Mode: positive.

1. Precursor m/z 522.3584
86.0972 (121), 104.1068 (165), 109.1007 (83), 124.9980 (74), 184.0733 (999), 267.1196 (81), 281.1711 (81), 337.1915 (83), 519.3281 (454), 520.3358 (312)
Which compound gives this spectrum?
Tentative composition C26H53NO7P+. Class: Glycerophospholipids. tR 433 s.
Annotated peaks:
m/z 86.0972 C5H12N+
m/z 104.1068 C5H14NO+
m/z 109.1007 C8H13+
m/z 184.0733 C5H15NO4P+

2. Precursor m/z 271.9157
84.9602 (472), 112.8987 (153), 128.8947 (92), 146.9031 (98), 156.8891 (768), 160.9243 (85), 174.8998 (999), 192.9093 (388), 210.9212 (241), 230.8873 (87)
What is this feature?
Likely inorganic or metal-containing ion. tR 801 s.

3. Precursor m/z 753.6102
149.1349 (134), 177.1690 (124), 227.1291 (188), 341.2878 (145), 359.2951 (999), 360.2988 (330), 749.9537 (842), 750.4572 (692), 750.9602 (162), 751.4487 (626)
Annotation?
Tentative composition C48H81O6+. A better scan would help confirm this. Much of the strong signal is not assigned to this ion. tR 452 s.

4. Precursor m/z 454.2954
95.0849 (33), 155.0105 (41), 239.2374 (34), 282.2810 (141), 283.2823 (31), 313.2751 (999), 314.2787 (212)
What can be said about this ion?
Probably LPE 16:0, C21H44NO7P, as [M+H]+. tR 419 s.
Annotated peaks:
m/z 155.0105 C3H8O5P+
m/z 282.2810 C18H36NO+
m/z 313.2751 C19H37O3+

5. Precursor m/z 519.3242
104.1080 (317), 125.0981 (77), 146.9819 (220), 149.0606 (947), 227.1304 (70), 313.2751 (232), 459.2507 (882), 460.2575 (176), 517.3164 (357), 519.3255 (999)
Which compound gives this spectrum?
Tentative composition C24H50NNaO7P+. The selected precursor is its M+1 isotope peak. tR 423 s.

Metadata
Organism or sample type: Homo sapiens
Instrument: maXis
Preparation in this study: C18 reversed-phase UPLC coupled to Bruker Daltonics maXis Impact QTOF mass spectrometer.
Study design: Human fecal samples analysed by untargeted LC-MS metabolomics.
Material: feces
Method: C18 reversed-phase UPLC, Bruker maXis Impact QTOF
Study: ONR - Human- QTOF
Tags: human, fecal
MassIVE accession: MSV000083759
